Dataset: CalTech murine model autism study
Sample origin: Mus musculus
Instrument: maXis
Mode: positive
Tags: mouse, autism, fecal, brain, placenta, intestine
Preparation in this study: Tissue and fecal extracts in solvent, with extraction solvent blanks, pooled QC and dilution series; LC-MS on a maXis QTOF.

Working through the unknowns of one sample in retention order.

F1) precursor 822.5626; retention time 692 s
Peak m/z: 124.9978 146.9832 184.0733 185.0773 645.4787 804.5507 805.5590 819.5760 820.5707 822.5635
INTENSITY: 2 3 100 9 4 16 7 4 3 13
label: - - [C5H15NO4P+] - - [C46H79NO8P+ (loss of H2O)] - - - [C46H81NO9P+ (precursor)]
Likely the lipid PC 38:6;O (C46H80NO9P, [M+H]+). (p = 0.87)

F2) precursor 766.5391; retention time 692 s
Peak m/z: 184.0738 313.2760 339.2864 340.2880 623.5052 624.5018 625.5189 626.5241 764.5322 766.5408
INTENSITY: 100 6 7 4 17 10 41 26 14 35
label: [C5H15NO4P+] - - - [C41H67O4+ (loss of C2H10NO4P)] - [C41H69O4+ (loss of C2H8NO4P)] [C37H73NO4P+ (loss of C6H4O4)] - [C43H77NO8P+ (precursor)]
Composition C43H77NO8P+; not identified further. Likely class: Glycerophospholipids. A better scan would help confirm this. (p = 0.96)

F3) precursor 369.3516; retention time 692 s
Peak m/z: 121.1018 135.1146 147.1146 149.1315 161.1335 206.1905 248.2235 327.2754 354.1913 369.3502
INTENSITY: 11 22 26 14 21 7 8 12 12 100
Tentative composition C27H45+.

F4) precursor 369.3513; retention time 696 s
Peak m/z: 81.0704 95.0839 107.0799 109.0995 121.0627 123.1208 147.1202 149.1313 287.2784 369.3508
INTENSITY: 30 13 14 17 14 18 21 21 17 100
Composition C27H45+; not identified further.

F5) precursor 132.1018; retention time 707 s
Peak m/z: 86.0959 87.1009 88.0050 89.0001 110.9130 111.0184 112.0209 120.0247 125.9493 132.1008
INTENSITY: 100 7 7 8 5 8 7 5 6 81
label: [C5H12N+ (loss of CH2O2)] - - - - - - - - [C6H14NO2+ (precursor)]
Tentatively Leucine, CC(C)CC(N)C(=O)O or a related isomer (C6H13NO2, [M+H]+). Likely class: Carboxylic acids and derivatives. A better scan would help confirm this. (p = 0.67).
Candidates for C6H13NO2 [M+H]+, with the chance of each: Leucine, CC(C)CC(N)C(=O)O: 0.67; Isoleucine, CCC(C)C(N)C(=O)O: 0.04; not listed: 0.29

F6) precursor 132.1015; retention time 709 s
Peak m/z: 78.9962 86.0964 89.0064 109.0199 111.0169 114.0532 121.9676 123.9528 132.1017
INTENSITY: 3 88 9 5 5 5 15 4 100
label: - [C5H12N+ (loss of CH2O2)] - - - - - - [C6H14NO2+ (precursor)]
Tentatively Leucine, CC(C)CC(N)C(=O)O or a related isomer (C6H13NO2, [M+H]+). Likely class: Carboxylic acids and derivatives. A better scan would help confirm this. (p = 0.59).
Candidates for C6H13NO2 [M+H]+, with the chance of each: Leucine, CC(C)CC(N)C(=O)O: 0.59; Isoleucine, CCC(C)C(N)C(=O)O: 0.05; not listed: 0.36

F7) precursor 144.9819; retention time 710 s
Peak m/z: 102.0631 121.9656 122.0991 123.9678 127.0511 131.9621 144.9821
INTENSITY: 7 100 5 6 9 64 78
Likely inorganic or metal-containing ion. (p = 0.80)

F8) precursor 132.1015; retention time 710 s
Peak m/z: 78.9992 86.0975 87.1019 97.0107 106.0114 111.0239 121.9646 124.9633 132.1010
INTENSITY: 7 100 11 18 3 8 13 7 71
Composition C6H14NO2+; not identified further. A better scan would help confirm this.

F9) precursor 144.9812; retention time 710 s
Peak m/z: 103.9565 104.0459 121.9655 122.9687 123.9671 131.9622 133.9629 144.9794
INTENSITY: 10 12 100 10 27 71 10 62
Likely inorganic or metal-containing ion. (p = 0.80)

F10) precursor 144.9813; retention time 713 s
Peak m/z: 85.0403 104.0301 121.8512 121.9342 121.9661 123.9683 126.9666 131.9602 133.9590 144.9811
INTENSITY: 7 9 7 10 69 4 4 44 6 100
Likely inorganic or metal-containing ion. (p = 0.80)

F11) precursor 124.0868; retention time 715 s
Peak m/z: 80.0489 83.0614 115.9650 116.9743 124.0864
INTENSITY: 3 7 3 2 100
Tentative composition C6H10N3+. A better scan would help confirm this.

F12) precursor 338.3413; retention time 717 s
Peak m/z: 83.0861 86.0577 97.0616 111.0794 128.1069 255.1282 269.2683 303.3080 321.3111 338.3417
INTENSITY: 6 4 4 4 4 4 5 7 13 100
Composition C22H44NO+; not identified further.

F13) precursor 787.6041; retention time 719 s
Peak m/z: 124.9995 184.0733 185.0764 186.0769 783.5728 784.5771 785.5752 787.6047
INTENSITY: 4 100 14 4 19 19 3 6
Composition C44H85NO8P+; not identified further. Likely class: Glycerophospholipids. What was isolated is the M+1 isotope of that ion. (p = 0.93)

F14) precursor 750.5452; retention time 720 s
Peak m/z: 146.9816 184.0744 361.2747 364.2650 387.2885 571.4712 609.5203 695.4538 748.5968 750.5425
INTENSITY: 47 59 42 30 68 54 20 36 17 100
label: - [C12H10NO+] [C23H37O3+] [C25H34NO+] [C25H39O3+] [C37H63O4+ (loss of C6H14NO3P)] - - - [C43H77NO7P+ (precursor)]
Tentative composition C43H77NO7P+. Likely class: Glycerophospholipids. (p = 0.75)

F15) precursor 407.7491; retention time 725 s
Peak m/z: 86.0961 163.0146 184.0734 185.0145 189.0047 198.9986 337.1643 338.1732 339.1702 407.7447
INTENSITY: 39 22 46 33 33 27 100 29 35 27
No confident formula. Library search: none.

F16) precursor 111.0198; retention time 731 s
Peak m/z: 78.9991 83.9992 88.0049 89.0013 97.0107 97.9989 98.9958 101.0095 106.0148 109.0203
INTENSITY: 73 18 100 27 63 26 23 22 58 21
Tentative composition C2H8O3P+. A better scan would help confirm this. Some main peaks are unassigned, so the spectrum may be mixed.

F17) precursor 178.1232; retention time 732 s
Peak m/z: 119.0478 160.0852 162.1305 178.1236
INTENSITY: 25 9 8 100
Tentative composition C11H16NO+. A better scan would help confirm this.

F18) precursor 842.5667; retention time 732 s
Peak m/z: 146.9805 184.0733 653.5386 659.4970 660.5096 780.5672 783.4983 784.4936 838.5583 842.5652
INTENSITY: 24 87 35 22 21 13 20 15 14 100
label: [C2H5NaO4P+] - - - - [C46H80NNaO5P+ (loss of CH2O3)] - - - [C47H82NNaO8P+ (precursor)]
Tentative composition C47H82NNaO8P+. Likely class: Glycerophospholipids. (p = 0.75)

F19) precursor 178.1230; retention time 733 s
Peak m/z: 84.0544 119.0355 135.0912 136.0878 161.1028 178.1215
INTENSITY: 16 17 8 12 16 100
Tentative composition C11H16NO+.

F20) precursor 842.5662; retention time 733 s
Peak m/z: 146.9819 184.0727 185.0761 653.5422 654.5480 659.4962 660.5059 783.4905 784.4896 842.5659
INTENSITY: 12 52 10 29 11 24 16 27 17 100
label: [C2H5NaO4P+] - - - - - [C38H72NNaO4P+ (loss of C9H10O4)] [C44H73NaO8P+ (loss of C3H9N)] [C43H72NNaO8P+ (loss of C4H10)] [C47H82NNaO8P+ (precursor)]
Tentative composition C47H82NNaO8P+. Likely class: Glycerophospholipids. (p = 0.75)

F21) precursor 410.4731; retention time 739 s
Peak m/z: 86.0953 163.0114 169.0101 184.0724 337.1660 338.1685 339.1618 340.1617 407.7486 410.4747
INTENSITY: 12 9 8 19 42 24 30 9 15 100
No confident formula. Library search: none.

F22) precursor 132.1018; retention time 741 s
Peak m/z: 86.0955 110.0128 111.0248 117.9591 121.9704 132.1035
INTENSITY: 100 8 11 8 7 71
Losses from the precursor: CH2O2 to 86.0955. Formula candidates: C6H14NO2+ (score 0.25, explains 46%). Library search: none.

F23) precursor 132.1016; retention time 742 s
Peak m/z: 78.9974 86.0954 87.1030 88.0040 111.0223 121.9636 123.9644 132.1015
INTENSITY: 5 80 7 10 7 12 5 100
label: - [C5H12N+ (loss of CH2O2)] - - - - - [C6H14NO2+ (precursor)]
Tentatively Leucine, CC(C)CC(N)C(=O)O or a related isomer (C6H13NO2, [M+H]+). Likely class: Carboxylic acids and derivatives. A better scan would help confirm this. (p = 0.59).
Candidates for C6H13NO2 [M+H]+, with the chance of each: Leucine, CC(C)CC(N)C(=O)O: 0.59; Isoleucine, CCC(C)C(N)C(=O)O: 0.05; not listed: 0.36

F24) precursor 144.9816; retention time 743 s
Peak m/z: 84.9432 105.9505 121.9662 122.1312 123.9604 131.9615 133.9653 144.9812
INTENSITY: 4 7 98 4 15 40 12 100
Likely inorganic or metal-containing ion. (p = 0.80)

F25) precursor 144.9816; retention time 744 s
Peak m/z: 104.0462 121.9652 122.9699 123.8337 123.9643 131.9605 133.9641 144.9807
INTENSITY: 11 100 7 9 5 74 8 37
Likely inorganic or metal-containing ion. (p = 0.80)

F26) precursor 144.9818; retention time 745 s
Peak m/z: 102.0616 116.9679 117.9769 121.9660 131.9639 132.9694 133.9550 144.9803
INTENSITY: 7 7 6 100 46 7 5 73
Likely inorganic or metal-containing ion. (p = 0.80)

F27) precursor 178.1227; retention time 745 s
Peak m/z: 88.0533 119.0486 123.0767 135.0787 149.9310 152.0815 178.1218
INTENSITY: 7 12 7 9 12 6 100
Tentative composition C11H16NO+.

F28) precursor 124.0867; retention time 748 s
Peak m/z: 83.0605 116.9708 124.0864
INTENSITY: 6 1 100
label: [C4H7N2+ (loss of C2H3N)] - [C6H10N3+ (precursor)]
Composition C6H10N3+; not identified further. A better scan would help confirm this. (p = 0.98)

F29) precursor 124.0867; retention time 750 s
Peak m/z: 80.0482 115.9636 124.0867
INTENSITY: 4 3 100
Tentative composition C6H10N3+. A better scan would help confirm this.

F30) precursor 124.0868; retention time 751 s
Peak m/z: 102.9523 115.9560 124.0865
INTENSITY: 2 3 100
Composition C6H10N3+; not identified further. A better scan would help confirm this.

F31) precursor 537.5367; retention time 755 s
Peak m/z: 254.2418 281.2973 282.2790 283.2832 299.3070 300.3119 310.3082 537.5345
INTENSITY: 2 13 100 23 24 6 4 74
label: - - [C18H36NO+] - [C18H39N2O+] - - [C34H69N2O2+ (precursor)]
Tentatively N-[2-(hexadecanoylamino)ethyl]hexadecanamide, CCCCCCCCCCCCCCCC(=O)NCCNC(=O)CCCCCCCCCCCCCCC or a related isomer (C34H68N2O2, [M+H]+). Likely class: Fatty Acyls. (p = 0.51).
Candidates for C34H68N2O2 [M+H]+, with the chance of each: N-[2-(hexadecanoylamino)ethyl]hexadecanamide, CCCCCCCCCCCCCCCC(=O)NCCNC(=O)CCCCCCCCCCCCCCC: 0.49; not listed: 0.51

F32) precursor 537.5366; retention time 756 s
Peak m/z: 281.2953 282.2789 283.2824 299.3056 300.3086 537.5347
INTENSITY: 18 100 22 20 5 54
label: [C18H37N2+] [C18H36NO+] - [C18H39N2O+] - [C34H69N2O2+ (precursor)]
Tentatively N-[2-(hexadecanoylamino)ethyl]hexadecanamide, CCCCCCCCCCCCCCCC(=O)NCCNC(=O)CCCCCCCCCCCCCCC or a related isomer (C34H68N2O2, [M+H]+). Likely class: Fatty Acyls. (p = 0.51).
Candidates for C34H68N2O2 [M+H]+, with the chance of each: N-[2-(hexadecanoylamino)ethyl]hexadecanamide, CCCCCCCCCCCCCCCC(=O)NCCNC(=O)CCCCCCCCCCCCCCC: 0.49; not listed: 0.51

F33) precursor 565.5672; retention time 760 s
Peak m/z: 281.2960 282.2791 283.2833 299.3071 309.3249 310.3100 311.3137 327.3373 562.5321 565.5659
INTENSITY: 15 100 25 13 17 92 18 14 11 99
label: [C18H37N2+] [C18H36NO+] - [C18H39N2O+] [C20H41N2+] [C20H40NO+] - [C20H43N2O+] - [C36H73N2O2+ (precursor)]
Tentatively N-[2-(hexadecanoylamino)ethyl]octadecanamide, CCCCCCCCCCCCCCCCCC(=O)NCCNC(=O)CCCCCCCCCCCCCCC or a related isomer (C36H72N2O2, [M+H]+). (p = 0.55).
Candidates for C36H72N2O2 [M+H]+, with the chance of each: N-[2-(hexadecanoylamino)ethyl]octadecanamide, CCCCCCCCCCCCCCCCCC(=O)NCCNC(=O)CCCCCCCCCCCCCCC: 0.55; not listed: 0.45

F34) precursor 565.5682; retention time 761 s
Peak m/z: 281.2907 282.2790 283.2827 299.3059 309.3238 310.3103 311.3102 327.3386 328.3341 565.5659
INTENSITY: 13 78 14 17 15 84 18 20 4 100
label: - [C18H36NO+] - [C18H39N2O+] - [C20H40NO+] - [C20H43N2O+] - [C36H73N2O2+ (precursor)]
[M+H]+ of C36H72N2O2; probably N-[2-(hexadecanoylamino)ethyl]octadecanamide, CCCCCCCCCCCCCCCCCC(=O)NCCNC(=O)CCCCCCCCCCCCCCC or a near isomer. Likely class: Fatty Acyls. A better scan would help confirm this. (p = 0.74).
Candidates for C36H72N2O2 [M+H]+, with the chance of each: N-[2-(hexadecanoylamino)ethyl]octadecanamide, CCCCCCCCCCCCCCCCCC(=O)NCCNC(=O)CCCCCCCCCCCCCCC: 0.74; not listed: 0.26
